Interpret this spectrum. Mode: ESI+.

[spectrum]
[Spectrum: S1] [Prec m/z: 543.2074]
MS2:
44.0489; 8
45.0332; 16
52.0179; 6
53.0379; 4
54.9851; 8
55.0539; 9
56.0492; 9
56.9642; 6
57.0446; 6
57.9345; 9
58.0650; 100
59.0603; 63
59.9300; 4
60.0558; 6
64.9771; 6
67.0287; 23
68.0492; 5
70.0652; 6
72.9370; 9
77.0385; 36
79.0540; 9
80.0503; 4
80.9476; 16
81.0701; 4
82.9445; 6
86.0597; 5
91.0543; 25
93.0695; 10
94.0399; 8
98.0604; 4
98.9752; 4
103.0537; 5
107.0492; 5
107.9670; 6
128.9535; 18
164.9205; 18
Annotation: Low-mass fragments fit 107.0492 C7H7O+, 94.0399 C4H4N3+, 93.0695 C7H9+, 91.0543 C7H7+, 86.0597 C4H8NO+, 79.0540 C6H7+, 77.0385 C6H5+, 70.0652 C4H8N+, 67.0287 C3H3N2+, 59.0603 C2H7N2+, 58.0650 C3H8N+, 57.0446 C2H5N2+, 56.0492 C3H6N+, 55.0539 C4H7+, 52.0179 C3H2N+, 45.0332 C2H5O+. RT 2.8 min.

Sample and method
Source given for the study: Water
Material: drinking water passive sampler extract
Method: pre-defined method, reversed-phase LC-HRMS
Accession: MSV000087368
